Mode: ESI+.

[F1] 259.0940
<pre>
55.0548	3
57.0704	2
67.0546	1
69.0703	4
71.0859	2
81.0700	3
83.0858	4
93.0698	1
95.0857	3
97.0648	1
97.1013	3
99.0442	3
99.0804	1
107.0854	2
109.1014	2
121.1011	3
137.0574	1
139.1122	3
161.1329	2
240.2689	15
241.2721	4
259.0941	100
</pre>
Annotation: Likely formula C13H16O4 ([M+Na]+, ion C13H16NaO4+). Eluted at 189 s.
Annotated peaks: 55.0548 C4H7+; 57.0704 C4H9+; 67.0546 C5H7+; 69.0703 C5H9+; 71.0859 C5H11+; 81.0700 C6H9+; 83.0858 C6H11+; 93.0698 C7H9+; 95.0857 C7H11+; 97.0648 C6H9O+; 97.1013 C7H13+; 99.0442 C5H7O2+; 99.0804 C6H11O+; 107.0854 C8H11+; 109.1014 C8H13+; 121.1011 C9H13+; 137.0574 C6H10NaO2+; 139.1122 C9H15O+; 259.0941 C13H16NaO4+ (precursor)

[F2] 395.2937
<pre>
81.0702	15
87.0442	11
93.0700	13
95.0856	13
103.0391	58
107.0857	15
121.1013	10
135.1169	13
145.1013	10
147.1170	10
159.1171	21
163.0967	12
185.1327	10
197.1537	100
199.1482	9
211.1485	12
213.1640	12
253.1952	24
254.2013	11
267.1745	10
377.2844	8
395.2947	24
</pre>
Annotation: Best ion formula, uncertain: C27H39O2+. Eluted at 190 s.
Annotated peaks: 81.0702 C6H9+; 87.0442 C4H7O2+; 93.0700 C7H9+; 95.0856 C7H11+; 107.0857 C8H11+; 121.1013 C9H13+; 135.1169 C10H15+; 145.1013 C11H13+; 147.1170 C11H15+; 159.1171 C12H15+; 185.1327 C14H17+; 197.1537 C12H21O2+; 199.1482 C15H19+; 211.1485 C16H19+; 213.1640 C16H21+; 253.1952 C19H25+; 267.1745 C19H23O+; 377.2844 C27H37O+ (loss of H2O); 395.2947 C27H39O2+ (precursor)

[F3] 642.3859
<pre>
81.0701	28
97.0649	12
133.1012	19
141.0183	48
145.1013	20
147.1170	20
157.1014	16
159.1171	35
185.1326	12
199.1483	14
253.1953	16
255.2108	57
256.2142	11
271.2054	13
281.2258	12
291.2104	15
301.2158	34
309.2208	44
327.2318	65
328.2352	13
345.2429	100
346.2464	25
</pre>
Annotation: Best ion formula, uncertain: C33H56NO11+. This ion alone may not settle the call. Eluted at 190 s.
Annotated peaks: 81.0701 C6H9+; 97.0649 C6H9O+; 133.1012 C10H13+; 141.0183 C6H5O4+; 145.1013 C11H13+; 147.1170 C11H15+; 157.1014 C12H13+; 159.1171 C12H15+; 185.1326 C14H17+; 199.1483 C15H19+; 253.1953 C19H25+; 255.2108 C19H27+; 271.2054 C19H27O+; 281.2258 C21H29+; 291.2104 C22H27+; 301.2158 C20H29O2+; 309.2208 C22H29O+; 327.2318 C22H31O2+; 345.2429 C22H33O3+

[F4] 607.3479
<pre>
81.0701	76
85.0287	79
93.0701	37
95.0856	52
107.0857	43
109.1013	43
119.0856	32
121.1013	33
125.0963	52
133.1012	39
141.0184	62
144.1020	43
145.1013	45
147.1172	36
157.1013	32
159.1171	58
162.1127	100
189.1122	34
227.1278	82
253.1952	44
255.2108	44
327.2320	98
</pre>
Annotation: Best ion formula, uncertain: C33H51O10+. Eluted at 190 s.
Annotated peaks: 81.0701 C6H9+; 85.0287 C4H5O2+; 93.0701 C7H9+; 95.0856 C7H11+; 107.0857 C8H11+; 109.1013 C8H13+; 119.0856 C9H11+; 121.1013 C9H13+; 125.0963 C8H13O+; 133.1012 C10H13+; 141.0184 C6H5O4+; 145.1013 C11H13+; 147.1172 C11H15+; 157.1013 C12H13+; 159.1171 C12H15+; 189.1122 C9H17O4+; 227.1278 C12H19O4+; 253.1952 C19H25+; 255.2108 C19H27+; 327.2320 C22H31O2+

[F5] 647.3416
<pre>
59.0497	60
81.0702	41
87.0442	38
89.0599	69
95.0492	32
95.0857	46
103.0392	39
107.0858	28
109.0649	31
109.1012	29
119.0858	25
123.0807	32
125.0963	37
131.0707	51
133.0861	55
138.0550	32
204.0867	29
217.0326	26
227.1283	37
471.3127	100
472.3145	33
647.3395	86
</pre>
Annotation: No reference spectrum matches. No formula scored well. Low-mass fragments fit 131.0707 C6H11O3+, 119.0858 C9H11+, 109.1012 C8H13+, 107.0858 C8H11+, 103.0392 C4H7O3+, 95.0857 C7H11+, 89.0599 C4H9O2+, 87.0442 C4H7O2+, 81.0702 C6H9+, 59.0497 C3H7O+. Eluted at 190 s.

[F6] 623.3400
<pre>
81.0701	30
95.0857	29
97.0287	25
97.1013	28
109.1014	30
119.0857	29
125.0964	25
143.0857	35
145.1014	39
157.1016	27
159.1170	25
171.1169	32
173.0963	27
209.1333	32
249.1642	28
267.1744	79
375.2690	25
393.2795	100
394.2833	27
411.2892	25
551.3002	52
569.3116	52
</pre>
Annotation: Best ion formula, uncertain: C33H51O11+. Class: Steroids and steroid derivatives. Eluted at 190 s.
Annotated peaks: 81.0701 C6H9+; 95.0857 C7H11+; 97.0287 C5H5O2+; 97.1013 C7H13+; 109.1014 C8H13+; 119.0857 C9H11+; 125.0964 C8H13O+; 143.0857 C11H11+; 145.1014 C11H13+; 157.1016 C12H13+; 159.1170 C12H15+; 171.1169 C13H15+; 173.0963 C12H13O+; 209.1333 C16H17+; 249.1642 C19H21+; 267.1744 C19H23O+; 393.2795 C27H37O2+; 411.2892 C27H39O3+; 551.3002 C33H43O7+ (loss of H8O4); 569.3116 C33H45O8+ (loss of 3 H2O)

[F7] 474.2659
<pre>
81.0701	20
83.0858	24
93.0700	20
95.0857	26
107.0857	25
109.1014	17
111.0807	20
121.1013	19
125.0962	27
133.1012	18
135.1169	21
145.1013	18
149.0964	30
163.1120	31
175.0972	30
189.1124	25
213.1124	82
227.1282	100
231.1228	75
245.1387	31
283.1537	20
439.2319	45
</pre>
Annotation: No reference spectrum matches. No formula scored well. Low-mass fragments fit 149.0964 C10H13O+, 145.1013 C11H13+, 135.1169 C10H15+, 133.1012 C10H13+, 121.1013 C9H13+, 111.0807 C7H11O+, 109.1014 C8H13+, 107.0857 C8H11+, 95.0857 C7H11+, 93.0700 C7H9+, 83.0858 C6H11+, 81.0701 C6H9+. Eluted at 191 s.

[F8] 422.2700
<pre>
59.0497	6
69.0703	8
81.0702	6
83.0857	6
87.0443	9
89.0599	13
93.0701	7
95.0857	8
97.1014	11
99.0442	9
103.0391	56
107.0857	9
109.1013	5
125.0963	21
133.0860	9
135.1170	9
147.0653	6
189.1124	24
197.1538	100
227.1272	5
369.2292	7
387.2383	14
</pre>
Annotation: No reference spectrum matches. Candidate ion formulas, none certain: C27H36NO3+, score 0.54. Top candidate: [M+H]+ of C27H35NO3. Under C27H36NO3+: fragments: 197.1538 C12H21O2+, 135.1170 C10H15+, 125.0963 C8H13O+, 109.1013 C8H13+, 107.0857 C8H11+, 103.0391 C4H7O3+, 99.0442 C5H7O2+, 97.1014 C7H13+, 95.0857 C7H11+, 93.0701 C7H9+, 87.0443 C4H7O2+, 83.0857 C6H11+, 81.0702 C6H9+, 69.0703 C5H9+, 59.0497 C3H7O+. Eluted at 191 s.

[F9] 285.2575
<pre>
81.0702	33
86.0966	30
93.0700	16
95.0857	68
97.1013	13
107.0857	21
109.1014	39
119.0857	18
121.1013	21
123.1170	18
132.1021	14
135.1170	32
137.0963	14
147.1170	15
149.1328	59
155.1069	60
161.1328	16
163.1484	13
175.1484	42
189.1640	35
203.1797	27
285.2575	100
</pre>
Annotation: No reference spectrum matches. No formula scored well. Low-mass fragments fit 163.1484 C12H19+, 161.1328 C12H17+, 149.1328 C11H17+, 147.1170 C11H15+, 135.1170 C10H15+, 123.1170 C9H15+, 121.1013 C9H13+, 119.0857 C9H11+, 109.1014 C8H13+, 107.0857 C8H11+, 97.1013 C7H13+, 95.0857 C7H11+, 93.0700 C7H9+, 81.0702 C6H9+. Eluted at 191 s.

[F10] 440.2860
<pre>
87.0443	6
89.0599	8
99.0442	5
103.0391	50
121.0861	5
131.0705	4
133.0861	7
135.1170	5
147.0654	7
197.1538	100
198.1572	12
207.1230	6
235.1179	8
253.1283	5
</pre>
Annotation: Likely formula C20H38O9 ([M+NH4]+, ion C20H42NO9+). Eluted at 192 s.
Annotated peaks: 87.0443 C4H7O2+; 89.0599 C4H9O2+; 99.0442 C5H7O2+; 103.0391 C4H7O3+; 121.0861 C5H13O3+; 131.0705 C6H11O3+; 133.0861 C6H13O3+; 135.1170 C10H15+; 147.0654 C6H11O4+; 197.1538 C12H21O2+; 207.1230 C9H19O5+; 235.1179 C10H19O6+; 253.1283 C10H21O7+

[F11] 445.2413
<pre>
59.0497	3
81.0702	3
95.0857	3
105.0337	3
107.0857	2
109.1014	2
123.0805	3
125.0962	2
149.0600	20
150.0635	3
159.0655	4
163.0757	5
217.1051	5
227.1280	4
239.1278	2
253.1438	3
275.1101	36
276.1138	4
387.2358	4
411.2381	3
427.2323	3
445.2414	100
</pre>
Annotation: Best ion formula, uncertain: C22H37O9+. This scan alone may not settle the call. Eluted at 192 s.

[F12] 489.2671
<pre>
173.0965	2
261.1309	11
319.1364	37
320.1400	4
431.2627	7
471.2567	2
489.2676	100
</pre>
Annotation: Likely formula C22H42O10 ([M+Na]+, ion C22H42NaO10+). Eluted at 193 s.
Annotated peaks: 173.0965 C12H13O+; 261.1309 C10H22NaO6+; 319.1364 C12H24NaO8+; 471.2567 C22H40NaO9+ (loss of H2O); 489.2676 C22H42NaO10+ (precursor)

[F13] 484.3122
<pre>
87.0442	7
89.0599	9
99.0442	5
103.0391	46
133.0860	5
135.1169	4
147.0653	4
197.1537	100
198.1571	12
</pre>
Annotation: Likely formula C22H42O10 ([M+NH4]+, ion C22H46NO10+). Eluted at 193 s.
Annotated peaks: 87.0442 C4H7O2+; 89.0599 C4H9O2+; 99.0442 C5H7O2+; 103.0391 C4H7O3+; 133.0860 C6H13O3+; 135.1169 C10H15+; 147.0653 C6H11O4+; 197.1537 C12H21O2+

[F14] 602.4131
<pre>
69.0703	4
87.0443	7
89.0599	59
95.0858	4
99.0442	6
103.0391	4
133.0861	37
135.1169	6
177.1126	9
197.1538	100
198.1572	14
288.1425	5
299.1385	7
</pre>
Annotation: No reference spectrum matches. No formula scored well. Low-mass fragments fit 135.1169 C10H15+, 89.0599 C4H9O2+, 87.0443 C4H7O2+. Eluted at 194 s.

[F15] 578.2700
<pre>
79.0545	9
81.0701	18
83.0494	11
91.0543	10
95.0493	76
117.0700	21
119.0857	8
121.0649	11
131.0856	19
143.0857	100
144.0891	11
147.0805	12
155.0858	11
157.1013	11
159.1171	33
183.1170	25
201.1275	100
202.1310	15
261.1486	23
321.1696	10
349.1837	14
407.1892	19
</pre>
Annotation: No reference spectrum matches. No formula scored well. Low-mass fragments fit 159.1171 C12H15+, 157.1013 C12H13+, 155.0858 C12H11+, 143.0857 C11H11+, 131.0856 C10H11+, 119.0857 C9H11+, 117.0700 C9H9+, 91.0543 C7H7+, 83.0494 C5H7O+, 81.0701 C6H9+, 79.0545 C6H7+. Eluted at 194 s.

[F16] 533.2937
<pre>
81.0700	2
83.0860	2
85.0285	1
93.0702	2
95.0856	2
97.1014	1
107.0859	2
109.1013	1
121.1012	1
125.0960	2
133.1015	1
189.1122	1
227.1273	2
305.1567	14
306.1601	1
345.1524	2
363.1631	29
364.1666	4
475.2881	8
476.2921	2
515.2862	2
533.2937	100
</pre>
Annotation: Likely formula C24H46O11 ([M+Na]+, ion C24H46NaO11+). This ion alone may not settle the call. Eluted at 194 s.
Annotated peaks: 81.0700 C6H9+; 83.0860 C6H11+; 85.0285 C4H5O2+; 93.0702 C7H9+; 95.0856 C7H11+; 97.1014 C7H13+; 107.0859 C8H11+; 109.1013 C8H13+; 121.1012 C9H13+; 125.0960 C8H13O+; 133.1015 C10H13+; 189.1122 C9H17O4+; 227.1273 C12H19O4+; 305.1567 C12H26NaO7+; 345.1524 C14H26NaO8+; 363.1631 C14H28NaO9+; 475.2881 C22H44NaO9+ (loss of C2H2O2); 515.2862 C24H44NaO10+ (loss of H2O); 533.2937 C24H46NaO11+ (precursor)

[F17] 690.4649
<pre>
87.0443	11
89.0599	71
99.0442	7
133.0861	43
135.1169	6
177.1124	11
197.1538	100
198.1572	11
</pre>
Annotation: Likely formula C32H64O14 ([M+NH4]+, ion C32H68NO14+). Eluted at 195 s.
Annotated peaks: 87.0443 C4H7O2+; 89.0599 C4H9O2+; 99.0442 C5H7O2+; 133.0861 C6H13O3+; 135.1169 C10H15+; 177.1124 C8H17O4+; 197.1538 C12H21O2+
Candidates for C32H64O14 [M+NH4]+, with the chance of each: O=C(CCCCCCCCCO)OCCOCCOCCOCCOCCOCCOCCOCCOCCOCCOCCO (in silico): 11%; not listed: 89%

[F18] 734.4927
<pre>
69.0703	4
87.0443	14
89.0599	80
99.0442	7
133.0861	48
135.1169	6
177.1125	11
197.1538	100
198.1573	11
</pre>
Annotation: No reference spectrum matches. No formula scored well. Low-mass fragments fit 135.1169 C10H15+, 89.0599 C4H9O2+, 87.0443 C4H7O2+. Eluted at 196 s.

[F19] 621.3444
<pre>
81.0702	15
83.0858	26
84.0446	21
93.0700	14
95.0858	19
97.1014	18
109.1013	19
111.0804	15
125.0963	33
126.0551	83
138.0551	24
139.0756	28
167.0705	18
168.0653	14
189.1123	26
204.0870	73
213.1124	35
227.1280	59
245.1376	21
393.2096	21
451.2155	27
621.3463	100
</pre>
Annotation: Likely formula C28H54O13 ([M+Na]+, ion C28H54NaO13+). This ion alone may not settle the call. Eluted at 196 s.
Annotated peaks: 81.0702 C6H9+; 83.0858 C6H11+; 93.0700 C7H9+; 95.0858 C7H11+; 97.1014 C7H13+; 109.1013 C8H13+; 111.0804 C7H11O+; 125.0963 C8H13O+; 139.0756 C8H11O2+; 167.0705 C9H11O3+; 189.1123 C9H17O4+; 213.1124 C11H17O4+; 227.1280 C12H19O4+; 393.2096 C16H34NaO9+; 621.3463 C28H54NaO13+ (precursor)

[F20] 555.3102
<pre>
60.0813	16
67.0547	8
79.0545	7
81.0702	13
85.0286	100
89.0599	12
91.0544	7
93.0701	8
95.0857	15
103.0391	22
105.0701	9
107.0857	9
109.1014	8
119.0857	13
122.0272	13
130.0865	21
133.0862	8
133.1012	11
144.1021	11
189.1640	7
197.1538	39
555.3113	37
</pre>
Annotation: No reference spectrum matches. Candidate ion formulas, none certain: C28H47N2O7S+, score 0.16. Low-mass fragments fit 133.1012 C10H13+, 133.0862 C6H13O3+, 119.0857 C9H11+, 109.1014 C8H13+, 107.0857 C8H11+, 105.0701 C8H9+, 103.0391 C4H7O3+, 95.0857 C7H11+, 93.0701 C7H9+, 91.0544 C7H7+, 89.0599 C4H9O2+, 85.0286 C4H5O2+, 81.0702 C6H9+, 79.0545 C6H7+, 67.0547 C5H7+, 60.0813 C3H10N+. Eluted at 196 s.

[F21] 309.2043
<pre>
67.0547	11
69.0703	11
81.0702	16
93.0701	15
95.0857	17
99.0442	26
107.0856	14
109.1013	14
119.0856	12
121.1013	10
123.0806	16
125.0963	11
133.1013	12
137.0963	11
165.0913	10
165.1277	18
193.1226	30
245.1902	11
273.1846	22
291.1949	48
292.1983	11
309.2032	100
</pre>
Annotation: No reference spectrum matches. Candidate ion formulas, none certain: C16H30NaO4+, score 0.14. Neutral losses: H2O to 291.1949. Low-mass fragments fit 133.1013 C10H13+, 121.1013 C9H13+, 119.0856 C9H11+, 109.1013 C8H13+, 107.0856 C8H11+, 95.0857 C7H11+, 93.0701 C7H9+, 81.0702 C6H9+, 69.0703 C5H9+, 67.0547 C5H7+. Eluted at 197 s.

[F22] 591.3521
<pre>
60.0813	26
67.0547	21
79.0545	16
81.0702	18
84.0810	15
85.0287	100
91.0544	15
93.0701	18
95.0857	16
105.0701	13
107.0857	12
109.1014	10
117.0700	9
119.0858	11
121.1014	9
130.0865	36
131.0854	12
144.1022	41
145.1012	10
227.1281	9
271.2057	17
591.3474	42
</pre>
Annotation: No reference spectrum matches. No formula scored well. Low-mass fragments fit 145.1012 C11H13+, 131.0854 C10H11+, 121.1014 C9H13+, 119.0858 C9H11+, 117.0700 C9H9+, 109.1014 C8H13+, 107.0857 C8H11+, 105.0701 C8H9+, 95.0857 C7H11+, 93.0701 C7H9+, 91.0544 C7H7+, 85.0287 C4H5O2+, 84.0810 C5H10N+, 81.0702 C6H9+, 79.0545 C6H7+, 67.0547 C5H7+, 60.0813 C3H10N+. Eluted at 197 s.

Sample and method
Organism or sample type: Homo sapiens
Instrument: Q Exactive
Time: day 4
Extract: ethanol-water (9:1)
Material: feces
Method: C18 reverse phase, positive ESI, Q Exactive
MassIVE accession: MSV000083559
